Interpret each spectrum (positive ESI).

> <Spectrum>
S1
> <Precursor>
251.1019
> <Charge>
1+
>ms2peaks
ion 87.055: 25 = C3H7N2O+; ion 88.039: 51 = C3H6NO2+; ion 91.054: 100 = C7H7+; ion 116.034: 7 = C4H6NO3+; ion 120.081: 23 = C8H10N+;
ion 133.061: 43 = C4H9N2O3+; ion 136.075: 11 = C8H10NO+; ion 146.060: 4 = C9H8NO+; ion 206.080: 7 = C11H12NO3+ (CH3NO lost); ion 234.076: 21 = C12H12NO4+ (NH3 lost)
ID: [M+H]+ of C12H14N2O4; best candidate, uncertain: 4-amino-4-oxo-2-[(2-phenylacetyl)amino]butanoic acid, NC(=O)CC(NC(=O)Cc1ccccc1)C(=O)O. Likely class: Carboxylic acids and derivatives. Confidence 0.65. Retention time: 180 s.
Possible structures for C12H14N2O4 [M+H]+ (probability): 4-amino-4-oxo-2-[(2-phenylacetyl)amino]butanoic acid, NC(=O)CC(NC(=O)Cc1ccccc1)C(=O)O 65% | none of these 35%

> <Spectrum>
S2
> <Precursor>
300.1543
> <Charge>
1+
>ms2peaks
ion 84.081: 4 = C5H10N+; ion 86.096: 100 = C5H12N+; ion 99.055: 6 = C4H7N2O+; ion 102.091: 4; ion 116.071: 4 = C5H10NO2+;
ion 127.050: 9 = C5H7N2O2+; ion 132.102: 18 = C6H14NO2+; ion 169.061: 56 = C7H9N2O3+; ion 197.128: 4 = C10H17N2O2+; ion 221.039: 5
ID: Best ion formula, uncertain: C13H22N3O5+. This spectrum alone may not be enough to confirm it. Confidence 0.75. Retention time: 181 s.

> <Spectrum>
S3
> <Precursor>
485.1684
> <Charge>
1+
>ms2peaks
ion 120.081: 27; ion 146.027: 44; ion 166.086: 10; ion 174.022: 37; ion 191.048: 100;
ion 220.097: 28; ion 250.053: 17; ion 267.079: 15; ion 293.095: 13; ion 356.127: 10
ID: Tentative formulas, best first: C20H29N4O8S+, score 0.14. Precursor loses C5H7NO3 to 356.127. Small ions: 120.081 C8H10N+. Commonly read as 120.081 (phenylalanine immonium), though other structures fit. Retention time: 171 s.

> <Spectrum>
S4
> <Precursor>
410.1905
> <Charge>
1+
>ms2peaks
ion 86.096: 17 = C5H12N+; ion 120.081: 12 = C8H10N+; ion 132.102: 7 = C6H14NO2+; ion 136.076: 100 = C8H10NO+; ion 166.086: 8 = C9H12NO2+;
ion 201.123: 12 = C9H17N2O3+; ion 217.081: 7 = C8H13N2O5+; ion 233.092: 20 = C12H13N2O3+; ion 247.129: 10 = C10H19N2O5+; ion 251.102: 14 = C12H15N2O4+
ID: [M+H]+ of C19H27N3O7; a weak lead is Tyr-Ile-Asp, CCC(C)C(NC(=O)C(N)Cc1ccc(O)cc1)C(=O)NC(CC(=O)O)C(=O)O or something close to it. Confidence 0.52. Retention time: 176 s.

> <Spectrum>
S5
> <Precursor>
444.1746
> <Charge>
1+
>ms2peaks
ion 70.065: 15 = C4H8N+; ion 72.081: 9 = C4H10N+; ion 86.096: 13 = C5H12N+; ion 120.081: 15 = C8H10N+; ion 136.076: 100 = C8H10NO+;
ion 166.086: 16 = C9H12NO2+; ion 233.092: 22 = C12H13N2O3+; ion 235.107: 8 = C12H15N2O3+; ion 251.102: 21 = C12H15N2O4+; ion 281.113: 10 = C13H17N2O5+
ID: Likely Tyr-Asp-Phe, NC(Cc1ccc(O)cc1)C(=O)NC(CC(=O)O)C(=O)NC(Cc1ccccc1)C(=O)O or a close isomer (C22H25N3O7, [M+H]+). Confidence 0.74. Retention time: 185 s.
Possible structures for C22H25N3O7 [M+H]+ (probability): Tyr-Asp-Phe, NC(Cc1ccc(O)cc1)C(=O)NC(CC(=O)O)C(=O)NC(Cc1ccccc1)C(=O)O 74% | none of these 26%

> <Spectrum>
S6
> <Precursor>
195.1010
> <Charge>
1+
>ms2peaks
ion 109.959: 7; ion 112.991: 8; ion 113.964: 16; ion 121.065: 100 = C8H9O+ (C3H6O2 lost); ion 131.002: 15;
ion 131.974: 6; ion 149.012: 9; ion 152.071: 3; ion 195.102: 4 = C11H15O3+ precursor
ID: Best ion formula, uncertain: C11H15O3+. This ion alone may not settle the call. Confidence 0.58. Retention time: 180 s.

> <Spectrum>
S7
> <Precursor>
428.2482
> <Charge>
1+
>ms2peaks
ion 70.065: 9 = C4H8N+; ion 72.081: 45 = C4H10N+; ion 86.096: 7 = C5H12N+; ion 116.071: 28 = C5H10NO2+; ion 129.102: 100 = C6H13N2O+;
ion 157.097: 32 = C7H13N2O2+; ion 211.144: 6 = C11H19N2O2+; ion 214.118: 65 = C9H16N3O3+; ion 267.181: 10 = C13H23N4O2+; ion 285.192: 20 = C13H25N4O3+
ID: [M+H]+ of C19H33N5O6; a weak lead is CC(C)C(NC(=O)CN)C(=O)NCC(=O)NC(C(=O)N1CCCC1C(=O)O)C(C)C or something close to it. Likely class: Polypeptides. Confidence 0.60. Retention time: 172 s.
Possible structures for C19H33N5O6 [M+H]+ (probability): CC(C)C(NC(=O)CN)C(=O)NCC(=O)NC(C(=O)N1CCCC1C(=O)O)C(C)C 60% | none of these 40%

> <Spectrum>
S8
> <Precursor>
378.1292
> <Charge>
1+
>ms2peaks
ion 70.029: 26 = C3H4NO+; ion 70.065: 14 = C4H8N+; ion 86.096: 19 = C5H12N+; ion 104.053: 16; ion 120.081: 100 = C8H10N+;
ion 146.063: 24; ion 166.086: 24 = C9H12NO2+; ion 185.056: 31 = C7H9N2O4+; ion 213.050: 15 = C8H9N2O5+; ion 302.985: 13
ID: [M+H-H2O]+ of C17H21N3O8; a weak lead is Asp-Asp-Phe, NC(CC(=O)O)C(=O)NC(CC(=O)O)C(=O)NC(Cc1ccccc1)C(=O)O or something close to it. Confidence 0.50. Retention time: 171 s.
Possible structures for C17H21N3O8 [M+H-H2O]+ (probability): Asp-Asp-Phe, NC(CC(=O)O)C(=O)NC(CC(=O)O)C(=O)NC(Cc1ccccc1)C(=O)O 33% | none of these 67%

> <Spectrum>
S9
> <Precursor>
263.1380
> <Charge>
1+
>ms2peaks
ion 70.065: 100 = C4H8N+; ion 116.071: 12 = C5H10NO2+; ion 120.081: 13 = C8H10N+; ion 136.076: 10 = C8H10NO+; ion 157.076: 57 = C10H9N2+;
ion 175.087: 31 = C10H11N2O+ (C4H8O2 lost); ion 203.081: 14 = C11H11N2O2+ (C3H8O lost); ion 207.081: 18; ion 221.092: 18 = C11H13N2O3+ (C3H6 lost); ion 245.095: 11
ID: C14H19N2O3+; most likely C14H18N2O3 as [M+H]+. No structure assigned. Likely class: Carboxylic acids and derivatives. Confidence 0.77. Retention time: 185 s.

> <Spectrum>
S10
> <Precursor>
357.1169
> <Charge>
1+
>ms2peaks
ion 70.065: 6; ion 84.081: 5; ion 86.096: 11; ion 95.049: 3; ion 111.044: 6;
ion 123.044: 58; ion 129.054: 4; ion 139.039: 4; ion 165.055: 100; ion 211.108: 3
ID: Small ions: 123.044 C7H7O2+, 111.044 C6H7O2+, 86.096 C5H12N+, 70.065 C4H8N+. Retention time: 166 s.

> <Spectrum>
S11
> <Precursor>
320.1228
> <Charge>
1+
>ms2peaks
ion 70.029: 23 = C3H4NO+; ion 130.065: 9 = C9H8N+; ion 132.081: 12 = C9H10N+; ion 143.045: 19 = C5H7N2O3+; ion 159.092: 25 = C10H11N2+;
ion 188.071: 100 = C11H10NO2+; ion 205.097: 34 = C11H13N2O2+; ion 256.108: 11 = C14H14N3O2+ (CH2O2 + H2O lost); ion 274.118: 31 = C14H16N3O3+ (CH2O2 lost); ion 274.154: 9
ID: [M+H]+ of C15H17N3O5; a weak lead is NC(CC(=O)NC(Cc1c[nH]c2ccccc12)C(=O)O)C(=O)O or something close to it. Likely class: Carboxylic acids and derivatives. Confidence 0.52. Retention time: 180 s.
Possible structures for C15H17N3O5 [M+H]+ (probability): NC(CC(=O)NC(Cc1c[nH]c2ccccc12)C(=O)O)C(=O)O 40% | aspartyltryptophan, NC(CC(=O)O)C(=O)NC(Cc1c[nH]c2ccccc12)C(=O)O 21% | none of these 39%

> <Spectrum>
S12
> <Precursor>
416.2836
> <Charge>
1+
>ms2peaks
ion 70.065: 4; ion 86.096: 6; ion 87.044: 4; ion 89.060: 100 = C4H9O2+; ion 133.086: 74 = C6H13O3+;
ion 177.112: 14 = C8H17O4+
ID: C18H42NO9+; most likely C18H38O9 as [M+NH4]+. No structure assigned. Likely class: Organooxygen compounds. Confidence 0.82. Retention time: 181 s.
Possible structures for C18H38O9 [M+NH4]+ (probability): 3,6,9,12,15,18,21,24-octaoxahexacosan-1-ol, CCOCCOCCOCCOCCOCCOCCOCCOCCO 41% | none of these 59%

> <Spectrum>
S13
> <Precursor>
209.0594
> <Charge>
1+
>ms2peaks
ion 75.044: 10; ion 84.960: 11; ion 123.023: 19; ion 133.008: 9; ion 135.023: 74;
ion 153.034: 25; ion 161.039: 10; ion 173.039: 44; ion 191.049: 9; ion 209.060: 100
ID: Tentative formulas, best first: C14H9O2+, score 0.84. Precursor loses H2O to 191.049, 2 H2O to 173.039. Small ions: 75.044 C3H7O2+. Retention time: 166 s.

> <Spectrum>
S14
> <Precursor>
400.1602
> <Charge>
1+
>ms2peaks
ion 70.065: 11 = C4H8N+; ion 86.096: 8 = C5H12N+; ion 110.071: 8 = C5H8N3+; ion 187.108: 8 = C8H15N2O3+; ion 190.061: 10 = C9H8N3O2+;
ion 207.087: 7 = C9H11N4O2+; ion 217.072: 13 = C10H9N4O2+; ion 235.082: 100 = C10H11N4O3+; ion 253.093: 10 = C10H13N4O4+; ion 400.161: 8 = C19H22N5O5+ precursor
ID: The ion is C19H22N5O5+. Confidence 0.90. Retention time: 164 s.
Possible structures for C19H23N5O6 [M+H-H2O]+ (probability): NC(CC(=O)O)C(=O)NC(Cc1cnc[nH]1)C(=O)NC(Cc1ccccc1)C(=O)O 30% | none of these 70%

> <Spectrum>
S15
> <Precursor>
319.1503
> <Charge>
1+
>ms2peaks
ion 84.081: 5 = C5H10N+; ion 86.096: 7 = C5H12N+; ion 130.086: 5 = C6H12NO2+; ion 233.139: 5 = C12H17N4O+ (C2H2N2O2 lost); ion 259.118: 11 = C13H15N4O2+ (CH4N2O lost);
ion 277.129: 100 = C13H17N4O3+ (CH2N2 lost); ion 302.124: 55 = C14H16N5O3+ (NH3 lost); ion 319.151: 33 = C14H19N6O3+ precursor
ID: Best ion formula, uncertain: C14H19N6O3+. Confidence 0.77. Retention time: 165 s.

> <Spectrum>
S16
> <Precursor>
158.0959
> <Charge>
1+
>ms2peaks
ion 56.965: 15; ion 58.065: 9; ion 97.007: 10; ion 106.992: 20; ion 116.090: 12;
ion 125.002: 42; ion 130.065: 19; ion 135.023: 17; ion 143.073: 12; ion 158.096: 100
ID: The ion is C11H12N+. Possibly formed in the source. Retention time: 184 s.

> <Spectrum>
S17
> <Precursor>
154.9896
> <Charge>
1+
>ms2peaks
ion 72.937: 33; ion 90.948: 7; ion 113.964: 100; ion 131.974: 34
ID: Reads as inorganic or metal-containing ion. Confidence 0.80. Retention time: 173 s.

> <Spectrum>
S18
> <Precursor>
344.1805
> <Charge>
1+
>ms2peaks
ion 70.065: 18 = C4H8N+; ion 72.081: 6 = C4H10N+; ion 84.081: 6 = C5H10N+; ion 86.096: 43 = C5H12N+; ion 116.071: 100 = C5H10NO2+;
ion 183.113: 5 = C9H15N2O2+; ion 195.040: 4; ion 201.123: 49 = C9H17N2O3+; ion 213.050: 11 = C8H9N2O5+; ion 268.039: 5
ID: [M+H]+ of C15H25N3O6; a weak lead is Ile-Asp-Pro, CCC(C)C(N)C(=O)NC(CC(=O)O)C(=O)N1CCCC1C(=O)O or something close to it. Likely class: Carboxylic acids and derivatives. Confidence 0.52. Retention time: 176 s.
Possible structures for C15H25N3O6 [M+H]+ (probability): Asp-Ile-Pro, CCC(C)C(NC(=O)C(N)CC(=O)O)C(=O)N1CCCC1C(=O)O 9% | Ile-Asp-Pro, CCC(C)C(N)C(=O)NC(CC(=O)O)C(=O)N1CCCC1C(=O)O 5% | Leu-Asp-Pro, CC(C)CC(N)C(=O)NC(CC(=O)O)C(=O)N1CCCC1C(=O)O 4% | none of these 82%

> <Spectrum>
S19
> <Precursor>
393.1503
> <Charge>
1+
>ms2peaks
ion 70.065: 66 = C4H8N+; ion 72.081: 21 = C4H10N+; ion 84.081: 17 = C5H10N+; ion 86.096: 75 = C5H12N+; ion 106.065: 16 = C7H8N+;
ion 116.071: 71 = C5H10NO2+; ion 120.081: 25 = C8H10N+; ion 216.088: 97 = C10H10N5O+; ion 240.088: 18 = C12H10N5O+; ion 300.109: 100 = C14H14N5O3+ (C2H7NO3 lost)
ID: [M+H]+ of C16H20N6O6; best candidate, uncertain: COC(=O)NC(C(=O)OC)C(O)Cc1c(C)nc2n(C)c3nc[nH]c3c(=O)n12. Confidence 0.50. Retention time: 178 s.
Possible structures for C16H20N6O6 [M+H]+ (probability): COC(=O)NC(C(=O)OC)C(O)Cc1c(C)nc2n(C)c3nc[nH]c3c(=O)n12 50% | none of these 50%

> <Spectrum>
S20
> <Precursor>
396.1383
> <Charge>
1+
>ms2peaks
ion 70.029: 37 = C3H4NO+; ion 88.039: 26 = C3H6NO2+; ion 120.081: 100 = C8H10N+; ion 158.045: 26 = C6H8NO4+; ion 166.086: 69 = C9H12NO2+;
ion 185.056: 68 = C7H9N2O4+; ion 203.066: 20 = C7H11N2O5+; ion 231.061: 31 = C8H11N2O6+; ion 235.107: 39 = C12H15N2O3+; ion 281.113: 30 = C13H17N2O5+
ID: [M+H]+ of C17H21N3O8; a weak lead is Asp-Asp-Phe, NC(CC(=O)O)C(=O)NC(CC(=O)O)C(=O)NC(Cc1ccccc1)C(=O)O or something close to it. Confidence 0.51. Retention time: 173 s.
Possible structures for C17H21N3O8 [M+H]+ (probability): NC(CC(=O)NC(CC(=O)O)C(=O)NC(Cc1ccccc1)C(=O)O)C(=O)O 20% | Asp-Asp-Phe, NC(CC(=O)O)C(=O)NC(CC(=O)O)C(=O)NC(Cc1ccccc1)C(=O)O 16% | none of these 64%

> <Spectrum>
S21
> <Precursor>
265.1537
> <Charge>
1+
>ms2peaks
ion 55.055: 6 = C4H7+; ion 72.081: 100 = C4H10N+; ion 120.081: 11 = C8H10N+; ion 166.086: 15 = C9H12NO2+ (C5H9NO lost)
ID: Likely Valylphenylalanine, CC(C)C(N)C(=O)NC(Cc1ccccc1)C(=O)O or a close isomer (C14H20N2O3, [M+H]+). Likely class: Carboxylic acids and derivatives. Confidence 0.77. Retention time: 177 s.
Possible structures for C14H20N2O3 [M+H]+ (probability): Valylphenylalanine, CC(C)C(N)C(=O)NC(Cc1ccccc1)C(=O)O 77% | none of these 23%

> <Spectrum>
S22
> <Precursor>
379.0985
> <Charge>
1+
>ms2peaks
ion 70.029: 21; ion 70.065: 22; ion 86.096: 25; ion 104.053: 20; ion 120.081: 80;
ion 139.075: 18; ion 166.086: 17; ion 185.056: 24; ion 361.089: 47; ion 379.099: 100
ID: Tentative formulas, best first: C14H23N2O6S2+, score 0.15. Precursor loses H2O to 361.089. Small ions: 120.081 C8H10N+, 86.096 C5H12N+, 70.065 C4H8N+, 70.029 C3H4NO+. Commonly read as 120.081 (phenylalanine immonium), 86.096 (leucine or isoleucine immonium), 70.065 (proline immonium), though other structures fit. Retention time: 170 s.

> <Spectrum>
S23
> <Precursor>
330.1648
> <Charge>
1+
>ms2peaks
ion 72.081: 15 = C4H10N+; ion 84.081: 19 = C5H10N+; ion 86.096: 100 = C5H12N+; ion 98.096: 18 = C6H12N+; ion 106.050: 17 = C3H8NO3+;
ion 132.102: 13 = C6H14NO2+; ion 169.170: 63 = C10H21N2+; ion 181.061: 13 = C8H9N2O3+; ion 197.165: 44 = C11H21N2O+; ion 199.071: 42 = C8H11N2O4+
ID: Best ion formula, uncertain: C14H24N3O6+. Confidence 0.70. Retention time: 178 s.

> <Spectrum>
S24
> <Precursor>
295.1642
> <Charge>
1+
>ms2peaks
ion 72.081: 5 = C4H10N+; ion 84.081: 5 = C5H10N+; ion 86.096: 13 = C5H12N+; ion 120.081: 10 = C8H10N+; ion 136.076: 100 = C8H10NO+;
ion 166.086: 5 = C9H12NO2+; ion 175.039: 14; ion 207.065: 67 = C11H11O4+ (C4H12N2 lost); ion 278.138: 4 = C15H20NO4+ (NH3 lost); ion 295.165: 7 = C15H23N2O4+ precursor
ID: [M+H]+ of C15H22N2O4; best candidate, uncertain: Sinapoylputrescine, COc1cc(C=CC(=O)NCCCCN)cc(OC)c1O. Confidence 0.62. Retention time: 167 s.
Possible structures for C15H22N2O4 [M+H]+ (probability): Sinapoylputrescine, COc1cc(C=CC(=O)NCCCCN)cc(OC)c1O 62% | none of these 38%

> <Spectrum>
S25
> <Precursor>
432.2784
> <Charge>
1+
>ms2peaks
ion 87.044: 5 = C4H7O2+; ion 89.060: 100 = C4H9O2+ from *CCOCCO; ion 133.086: 61 = C6H13O3+ from *CCOCCOCCO; ion 177.112: 10 = C8H17O4+ from *CCOCCOCCOCCO
ID: Likely Nonaethylene glycol, OCCOCCOCCOCCOCCOCCOCCOCCOCCO (C18H38O10, [M+NH4]+). Likely class: Organooxygen compounds. Confidence 0.87. Retention time: 187 s.
Possible structures for C18H38O10 [M+NH4]+ (probability): Nonaethylene glycol, OCCOCCOCCOCCOCCOCCOCCOCCOCCO 87% | none of these 13%

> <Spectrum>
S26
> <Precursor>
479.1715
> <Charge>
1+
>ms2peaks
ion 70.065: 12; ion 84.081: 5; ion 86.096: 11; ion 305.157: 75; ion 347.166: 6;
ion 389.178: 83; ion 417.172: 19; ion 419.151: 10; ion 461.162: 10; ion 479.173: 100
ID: Precursor loses H2O to 461.162, C2H4O2 to 419.151. Small ions: 86.096 C5H12N+, 84.081 C5H10N+, 70.065 C4H8N+. Retention time: 177 s.

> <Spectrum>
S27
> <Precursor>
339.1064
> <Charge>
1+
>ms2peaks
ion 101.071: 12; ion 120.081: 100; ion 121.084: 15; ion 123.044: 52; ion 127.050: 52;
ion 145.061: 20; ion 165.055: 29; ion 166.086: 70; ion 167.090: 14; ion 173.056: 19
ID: Small ions: 173.056 C6H9N2O4+, 145.061 C5H9N2O3+, 127.050 C5H7N2O2+, 123.044 C7H7O2+, 120.081 C8H10N+, 101.071 C4H9N2O+. Commonly read as 120.081 (phenylalanine immonium), though other structures fit. Retention time: 168 s.

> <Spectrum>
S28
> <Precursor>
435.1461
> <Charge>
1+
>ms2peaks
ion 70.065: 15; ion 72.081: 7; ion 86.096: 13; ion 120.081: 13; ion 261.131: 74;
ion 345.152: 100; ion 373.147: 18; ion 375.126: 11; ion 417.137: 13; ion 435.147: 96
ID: Tentative formulas, best first: C23H23N4O3S+, score 0.52. The first would be C23H22N4O3S as [M+H]+. Assuming C23H23N4O3S+: assigned ions: 417.137 C23H21N4O2S+, 375.126 C21H19N4OS+, 373.147 C22H21N4S+, 120.081 C8H10N+, 86.096 C5H12N+, 72.081 C4H10N+, 70.065 C4H8N+. Precursor loses H2O to 417.137, C2H4O2 to 375.126. Retention time: 169 s.

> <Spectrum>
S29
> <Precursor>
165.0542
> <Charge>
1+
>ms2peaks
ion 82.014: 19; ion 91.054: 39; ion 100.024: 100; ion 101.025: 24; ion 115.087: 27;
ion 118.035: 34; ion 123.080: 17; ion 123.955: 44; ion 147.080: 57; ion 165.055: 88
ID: Best ion formula, uncertain: C9H9O3+. A better scan would help confirm this. Some main peaks are unassigned, so the spectrum may be mixed. Retention time: 172 s.

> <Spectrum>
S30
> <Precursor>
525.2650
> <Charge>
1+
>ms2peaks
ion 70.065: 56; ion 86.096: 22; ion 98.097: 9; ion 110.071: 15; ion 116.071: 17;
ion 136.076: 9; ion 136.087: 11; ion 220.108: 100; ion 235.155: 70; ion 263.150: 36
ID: Tentative formulas, best first: C23H37N6O8+, score 0.11. Small ions: 136.087 C7H10N3+, 136.076 C8H10NO+, 116.071 C5H10NO2+, 110.071 C5H8N3+, 98.097 C6H12N+, 86.096 C5H12N+, 70.065 C4H8N+. Commonly read as 110.071 (histidine immonium), 86.096 (leucine or isoleucine immonium), 70.065 (proline immonium), though other structures fit. Retention time: 179 s.

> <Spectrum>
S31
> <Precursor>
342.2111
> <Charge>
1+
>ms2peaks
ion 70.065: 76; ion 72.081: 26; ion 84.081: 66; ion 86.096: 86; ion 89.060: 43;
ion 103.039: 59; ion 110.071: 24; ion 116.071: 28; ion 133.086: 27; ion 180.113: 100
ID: Small ions: 133.086 C6H13O3+, 116.071 C5H10NO2+, 110.071 C5H8N3+, 103.039 C4H7O3+, 89.060 C4H9O2+, 86.096 C5H12N+, 84.081 C5H10N+, 72.081 C4H10N+, 70.065 C4H8N+. Commonly read as 133.086 (polyethylene glycol unit), 110.071 (histidine immonium), 89.060 (polyethylene glycol unit), though other structures fit. Retention time: 169 s.

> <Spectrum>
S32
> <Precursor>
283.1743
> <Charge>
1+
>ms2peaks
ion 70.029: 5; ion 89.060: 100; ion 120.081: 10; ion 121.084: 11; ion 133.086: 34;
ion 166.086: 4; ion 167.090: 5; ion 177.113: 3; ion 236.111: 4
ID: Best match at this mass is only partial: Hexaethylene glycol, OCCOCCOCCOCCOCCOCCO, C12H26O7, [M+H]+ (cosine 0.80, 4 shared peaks). Tentative formulas, best first: C12H27O7+, score 0.30. Small ions: 133.086 C6H13O3+, 89.060 C4H9O2+. Commonly read as 133.086 (polyethylene glycol unit), 89.060 (polyethylene glycol unit), though other structures fit. Retention time: 166 s.

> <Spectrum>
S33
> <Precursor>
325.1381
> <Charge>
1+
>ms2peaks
ion 69.034: 7 = C4H5O+; ion 71.049: 4 = C4H7O+; ion 81.033: 14 = C5H5O+; ion 99.044: 9 = C5H7O2+; ion 175.086: 5 = C10H11N2O+;
ion 191.081: 100 = C10H11N2O2+ from *n1c(=O)c(=O)[nH]c2cc(C)c(C)cc21; ion 307.128: 26 = C15H19N2O5+ (H2O lost); ion 325.138: 5 = C15H21N2O6+ precursor
ID: Likely Quinoxalinedione + 2Methyl +, Cc1cc2[nH]c(=O)c(=O)n(CC(O)C(O)C(O)CO)c2cc1C (C15H20N2O6, [M+H]+). Likely class: Diazanaphthalenes. Confidence 0.84. Retention time: 185 s.
Possible structures for C15H20N2O6 [M+H]+ (probability): Quinoxalinedione + 2Methyl +, Cc1cc2[nH]c(=O)c(=O)n(CC(O)C(O)C(O)CO)c2cc1C 84% | none of these 16%

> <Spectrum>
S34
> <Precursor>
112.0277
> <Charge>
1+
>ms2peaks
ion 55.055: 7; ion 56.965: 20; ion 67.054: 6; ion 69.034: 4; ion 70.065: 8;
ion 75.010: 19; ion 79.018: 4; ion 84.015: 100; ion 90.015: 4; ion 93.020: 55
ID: Unknown. Retention time: 175 s.

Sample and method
Organism: Ursus arctos
Mass spectrometer: Q Exactive
Sample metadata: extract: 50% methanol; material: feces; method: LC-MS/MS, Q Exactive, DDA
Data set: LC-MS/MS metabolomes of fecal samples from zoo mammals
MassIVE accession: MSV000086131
